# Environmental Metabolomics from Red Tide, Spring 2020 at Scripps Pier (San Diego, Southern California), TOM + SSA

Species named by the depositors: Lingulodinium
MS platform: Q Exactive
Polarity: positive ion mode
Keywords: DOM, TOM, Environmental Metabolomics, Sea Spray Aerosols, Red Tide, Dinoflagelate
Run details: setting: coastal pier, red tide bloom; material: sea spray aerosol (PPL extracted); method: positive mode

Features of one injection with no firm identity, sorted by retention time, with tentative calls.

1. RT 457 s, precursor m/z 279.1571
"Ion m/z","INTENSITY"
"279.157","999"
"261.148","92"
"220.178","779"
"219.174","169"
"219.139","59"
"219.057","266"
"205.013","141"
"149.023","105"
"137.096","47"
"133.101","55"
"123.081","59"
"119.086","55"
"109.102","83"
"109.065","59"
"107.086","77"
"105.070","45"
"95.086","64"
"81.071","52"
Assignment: Precursor loses H2O to 261.148. Best ion formula, uncertain: C14H24NaO4+. This scan alone may not settle the call.

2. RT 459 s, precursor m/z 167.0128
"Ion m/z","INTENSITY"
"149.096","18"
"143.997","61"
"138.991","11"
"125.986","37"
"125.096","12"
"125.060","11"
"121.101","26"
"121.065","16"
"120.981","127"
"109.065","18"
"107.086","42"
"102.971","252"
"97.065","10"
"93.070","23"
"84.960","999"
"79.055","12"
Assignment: Reads as inorganic or metal-containing ion. Confidence 0.80.

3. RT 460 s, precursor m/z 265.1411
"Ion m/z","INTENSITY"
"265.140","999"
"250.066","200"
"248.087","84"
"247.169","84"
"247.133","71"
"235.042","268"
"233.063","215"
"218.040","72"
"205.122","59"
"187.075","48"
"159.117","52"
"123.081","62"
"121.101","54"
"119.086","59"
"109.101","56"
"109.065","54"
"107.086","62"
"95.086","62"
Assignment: Ion formula C13H22NaO4+; adduct and structure open. Another ion of the same compound would help confirm this. Confidence 0.98.

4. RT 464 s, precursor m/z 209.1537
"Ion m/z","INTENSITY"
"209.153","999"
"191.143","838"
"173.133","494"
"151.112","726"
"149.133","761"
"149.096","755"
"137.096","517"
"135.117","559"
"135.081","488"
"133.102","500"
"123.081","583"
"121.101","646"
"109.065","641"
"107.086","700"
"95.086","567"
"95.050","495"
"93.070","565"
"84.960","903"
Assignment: Precursor loses H2O to 191.143, 2 H2O to 173.133, C2H4O2 to 149.133. Fragments: 191.143 C13H19O+, 151.112 C10H15O+, 149.133 C11H17+, 149.096 C10H13O+, 109.065 C7H9O+, 107.086 C8H11+. Ion formula C13H21O2+; adduct and structure open. Confidence 1.00.

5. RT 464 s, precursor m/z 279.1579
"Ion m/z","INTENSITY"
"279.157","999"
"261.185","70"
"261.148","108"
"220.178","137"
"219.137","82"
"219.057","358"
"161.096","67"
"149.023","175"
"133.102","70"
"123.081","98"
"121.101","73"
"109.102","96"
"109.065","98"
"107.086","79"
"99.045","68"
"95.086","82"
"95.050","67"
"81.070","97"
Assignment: Precursor loses H2O to 261.148, C2H4O2 to 219.137, C6H10O4 to 133.102. Low-mass fragments fit 149.023 C8H5O3+, 109.102 C8H13+, 109.065 C7H9O+, 95.086 C7H11+, 81.070 C6H9+.

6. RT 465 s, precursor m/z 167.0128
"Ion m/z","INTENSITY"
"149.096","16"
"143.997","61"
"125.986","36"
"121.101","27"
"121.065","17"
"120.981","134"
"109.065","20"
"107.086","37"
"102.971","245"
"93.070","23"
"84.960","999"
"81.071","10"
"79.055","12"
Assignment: Reads as inorganic or metal-containing ion. Confidence 0.80.

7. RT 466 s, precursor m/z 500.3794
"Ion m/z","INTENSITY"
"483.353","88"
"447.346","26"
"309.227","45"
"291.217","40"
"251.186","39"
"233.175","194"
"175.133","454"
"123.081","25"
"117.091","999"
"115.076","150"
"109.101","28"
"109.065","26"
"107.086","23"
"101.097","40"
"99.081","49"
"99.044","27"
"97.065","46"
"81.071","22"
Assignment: [M+NH4]+ of C24H50O9, probably PPG (8), CC(O)COC(C)COC(C)COC(C)COC(C)COC(C)COC(C)COC(C)CO. Confidence 0.75.
Chance of each structure for C24H50O9 [M+NH4]+: PPG (8), CC(O)COC(C)COC(C)COC(C)COC(C)COC(C)COC(C)COC(C)CO 75%; OCCCOCCCOCCCOCCCOCCCOCCCOCCCOCCCO 5%; CC(O)COC(C)COC(C)COC(C)COCC(C)OCC(C)OCC(C)OCC(C)O 4%; not listed 16%

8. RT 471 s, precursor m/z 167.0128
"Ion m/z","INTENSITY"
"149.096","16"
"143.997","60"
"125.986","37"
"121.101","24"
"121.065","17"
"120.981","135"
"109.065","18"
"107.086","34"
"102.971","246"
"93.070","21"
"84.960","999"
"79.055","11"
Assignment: Reads as inorganic or metal-containing ion. Confidence 0.80.

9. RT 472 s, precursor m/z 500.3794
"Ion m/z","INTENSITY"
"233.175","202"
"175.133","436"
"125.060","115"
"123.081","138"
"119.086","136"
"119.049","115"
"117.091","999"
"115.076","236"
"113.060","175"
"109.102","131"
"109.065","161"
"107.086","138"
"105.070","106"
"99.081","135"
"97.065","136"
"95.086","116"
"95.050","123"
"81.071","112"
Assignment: Fragment formulas: 175.133 C9H19O3+, 117.091 C6H13O2+. [M+NH4]+ of C24H50O9; best candidate, uncertain: PPG (8), CC(O)COC(C)COC(C)COC(C)COC(C)COC(C)COC(C)COC(C)CO. Class: Organooxygen compounds. Confidence 0.52.
Chance of each structure for C24H50O9 [M+NH4]+: PPG (8), CC(O)COC(C)COC(C)COC(C)COC(C)COC(C)COC(C)COC(C)CO 52%; not listed 48%

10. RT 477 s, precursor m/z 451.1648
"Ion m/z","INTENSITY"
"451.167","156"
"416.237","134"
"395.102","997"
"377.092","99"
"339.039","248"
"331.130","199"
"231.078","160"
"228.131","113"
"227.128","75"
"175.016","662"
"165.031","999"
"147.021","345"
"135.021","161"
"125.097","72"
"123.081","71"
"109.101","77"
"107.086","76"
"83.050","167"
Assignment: Low-mass fragments fit 125.097 C8H13O+, 109.101 C8H13+, 107.086 C8H11+, 83.050 C5H7O+.

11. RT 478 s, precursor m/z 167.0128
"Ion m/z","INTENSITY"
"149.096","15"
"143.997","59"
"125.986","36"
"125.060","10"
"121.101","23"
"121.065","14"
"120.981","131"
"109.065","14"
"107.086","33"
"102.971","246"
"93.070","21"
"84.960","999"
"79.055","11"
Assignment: Reads as inorganic or metal-containing ion. Confidence 0.80.

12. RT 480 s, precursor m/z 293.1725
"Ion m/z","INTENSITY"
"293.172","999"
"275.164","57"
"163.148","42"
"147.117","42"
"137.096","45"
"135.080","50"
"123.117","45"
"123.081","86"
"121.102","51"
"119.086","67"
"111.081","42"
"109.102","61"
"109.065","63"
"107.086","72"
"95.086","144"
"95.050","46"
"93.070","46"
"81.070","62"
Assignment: Fragment formulas: 119.086 C9H11+, 107.086 C8H11+, 95.086 C7H11+. Ion C15H26NaO4+, likely [M+Na]+ of C15H26O4; structure open. Confidence 0.80.

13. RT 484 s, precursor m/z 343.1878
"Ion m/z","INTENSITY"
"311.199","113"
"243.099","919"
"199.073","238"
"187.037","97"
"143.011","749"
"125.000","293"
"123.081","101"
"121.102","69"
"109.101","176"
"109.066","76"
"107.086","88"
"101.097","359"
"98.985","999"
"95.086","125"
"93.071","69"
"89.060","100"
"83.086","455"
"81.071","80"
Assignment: Fragments: 243.099 C8H20O6P+, 143.011 C2H8O5P+, 125.000 C2H6O4P+, 101.097 C6H13O+, 98.985 H4O4P+, 83.086 C6H11+. [M+H]+ of C14H31O7P; best candidate, uncertain: bis(2-butoxyethyl) 2-hydroxyethyl phosphate, CCCCOCCOP(=O)(OCCO)OCCOCCCC. Confidence 0.60.
Chance of each structure for C14H31O7P [M+H]+: bis(2-butoxyethyl) 2-hydroxyethyl phosphate, CCCCOCCOP(=O)(OCCO)OCCOCCCC 60%; CCCCOCCOCCOP(=O)(O)OCCOCCCC (in silico) 5%; not listed 35%

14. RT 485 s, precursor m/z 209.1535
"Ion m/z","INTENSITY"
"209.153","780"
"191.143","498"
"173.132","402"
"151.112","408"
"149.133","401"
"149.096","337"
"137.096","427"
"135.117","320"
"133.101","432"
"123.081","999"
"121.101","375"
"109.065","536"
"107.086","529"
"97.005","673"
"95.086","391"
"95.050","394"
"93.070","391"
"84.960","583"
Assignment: Precursor loses H2O to 191.143, 2 H2O to 173.132, C2H4O2 to 149.133. Fragment formulas: 191.143 C13H19O+, 133.101 C10H13+, 109.065 C7H9O+, 107.086 C8H11+. Ion C13H21O2+, likely [M+H]+ of C13H20O2; structure open. Confidence 0.77.

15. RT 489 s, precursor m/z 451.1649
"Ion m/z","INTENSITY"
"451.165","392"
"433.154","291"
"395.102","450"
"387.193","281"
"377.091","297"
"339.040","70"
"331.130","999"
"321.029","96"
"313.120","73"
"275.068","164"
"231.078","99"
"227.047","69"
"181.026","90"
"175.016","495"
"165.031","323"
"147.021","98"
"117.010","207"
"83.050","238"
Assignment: Fragment formulas: 395.102 C15H25O8P2+, 377.091 C15H23O7P2+, 175.016 C6H8O4P+, 165.031 C5H10O4P+. Best ion formula, uncertain: C19H33O8P2+. Confidence 0.61.

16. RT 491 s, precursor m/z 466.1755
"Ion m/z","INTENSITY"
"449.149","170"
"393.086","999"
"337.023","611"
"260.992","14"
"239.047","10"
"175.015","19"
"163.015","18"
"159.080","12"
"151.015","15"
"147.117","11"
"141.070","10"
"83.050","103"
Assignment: Best ion formula, uncertain: C19H34NO8P2+. Another ion of the same compound would help confirm this.

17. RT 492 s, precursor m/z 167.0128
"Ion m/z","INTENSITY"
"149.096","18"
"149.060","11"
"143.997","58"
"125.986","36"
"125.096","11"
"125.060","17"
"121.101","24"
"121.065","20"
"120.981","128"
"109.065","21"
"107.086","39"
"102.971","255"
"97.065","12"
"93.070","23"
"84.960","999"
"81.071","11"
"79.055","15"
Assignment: Reads as inorganic or metal-containing ion. Confidence 0.80.

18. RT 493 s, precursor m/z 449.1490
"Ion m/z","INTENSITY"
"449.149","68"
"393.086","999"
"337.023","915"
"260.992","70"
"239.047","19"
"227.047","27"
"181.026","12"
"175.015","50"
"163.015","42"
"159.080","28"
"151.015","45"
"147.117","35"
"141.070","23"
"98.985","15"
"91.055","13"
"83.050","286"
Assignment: Peaks explained: 393.086 C15H23O8P2+, 260.992 C5H11O8P2+, 175.015 C6H8O4P+, 83.050 C5H7O+. [M+H]+ of C19H30O8P2; best candidate, uncertain: CC(C)(C)c1ccc(OP2(=O)OCC3(COP(=O)(O)OC3)CO2)c(C(C)(C)C)c1. Confidence 0.51.
Chance of each structure for C19H30O8P2 [M+H]+: CC(C)(C)c1ccc(OP2(=O)OCC3(COP(=O)(O)OC3)CO2)c(C(C)(C)C)c1 51%; not listed 49%

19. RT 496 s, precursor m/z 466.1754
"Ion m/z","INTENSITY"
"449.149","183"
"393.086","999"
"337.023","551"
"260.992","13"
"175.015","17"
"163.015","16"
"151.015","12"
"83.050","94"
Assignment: Best ion formula, uncertain: C19H34NO8P2+. Another ion of the same compound would help confirm this.

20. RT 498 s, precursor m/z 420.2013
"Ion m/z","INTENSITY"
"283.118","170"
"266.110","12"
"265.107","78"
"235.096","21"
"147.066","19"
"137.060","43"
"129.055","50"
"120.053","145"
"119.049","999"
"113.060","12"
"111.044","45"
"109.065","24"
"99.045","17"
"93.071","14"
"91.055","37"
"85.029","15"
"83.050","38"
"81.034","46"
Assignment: Assigned ions: 283.118 C14H19O6+, 265.107 C14H17O5+, 119.049 C8H7O+. Ion C22H30NO7+, likely [M+NH4]+ of C22H26O7; structure open. Class: Benzene and substituted derivatives. Confidence 0.80.

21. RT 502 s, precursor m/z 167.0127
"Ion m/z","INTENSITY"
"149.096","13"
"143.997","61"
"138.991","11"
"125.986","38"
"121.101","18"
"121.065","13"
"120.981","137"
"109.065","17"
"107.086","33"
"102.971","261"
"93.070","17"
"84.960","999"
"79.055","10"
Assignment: Reads as inorganic or metal-containing ion. Confidence 0.80.

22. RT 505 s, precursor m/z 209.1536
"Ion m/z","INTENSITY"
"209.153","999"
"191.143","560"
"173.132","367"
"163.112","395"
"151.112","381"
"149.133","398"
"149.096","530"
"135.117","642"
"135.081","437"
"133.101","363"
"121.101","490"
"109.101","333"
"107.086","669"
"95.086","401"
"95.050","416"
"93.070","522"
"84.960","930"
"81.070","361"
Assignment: Precursor loses H2O to 191.143, 2 H2O to 173.132, C2H6O to 163.112, C2H4O2 to 149.133. Peaks explained: 191.143 C13H19O+, 149.096 C10H13O+, 135.117 C10H15+, 107.086 C8H11+. Ion formula C13H21O2+; adduct and structure open. Confidence 1.00.

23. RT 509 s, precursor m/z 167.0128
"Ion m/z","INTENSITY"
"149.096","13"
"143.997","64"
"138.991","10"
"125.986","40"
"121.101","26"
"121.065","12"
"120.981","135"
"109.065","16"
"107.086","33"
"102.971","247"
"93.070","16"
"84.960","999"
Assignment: Reads as inorganic or metal-containing ion. Confidence 0.80.

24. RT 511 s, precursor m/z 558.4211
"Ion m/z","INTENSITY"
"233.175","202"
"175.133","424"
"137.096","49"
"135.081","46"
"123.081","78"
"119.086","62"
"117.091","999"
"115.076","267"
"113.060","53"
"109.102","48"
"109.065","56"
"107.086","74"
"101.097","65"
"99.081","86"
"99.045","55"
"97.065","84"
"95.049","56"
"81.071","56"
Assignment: [M+NH4]+ of C27H56O10; best candidate, uncertain: PPG (9), CC(O)COC(C)COC(C)COC(C)COC(C)COC(C)COC(C)COC(C)COC(C)CO. Confidence 0.62.
Chance of each structure for C27H56O10 [M+NH4]+: PPG (9), CC(O)COC(C)COC(C)COC(C)COC(C)COC(C)COC(C)COC(C)COC(C)CO 62%; not listed 38%

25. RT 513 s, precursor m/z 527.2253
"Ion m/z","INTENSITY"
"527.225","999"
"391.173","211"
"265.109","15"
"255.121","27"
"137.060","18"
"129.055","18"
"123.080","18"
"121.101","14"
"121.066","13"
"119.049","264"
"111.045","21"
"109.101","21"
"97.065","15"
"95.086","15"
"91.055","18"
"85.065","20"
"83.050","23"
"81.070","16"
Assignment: Main product ions: 391.173 C19H28NaO7+, 255.121 C11H20NaO5+, 119.049 C8H7O+, 111.045 C6H7O2+, 109.101 C8H13+, 83.050 C5H7O+. Best ion formula, uncertain: C27H36NaO9+. Confidence 0.51.
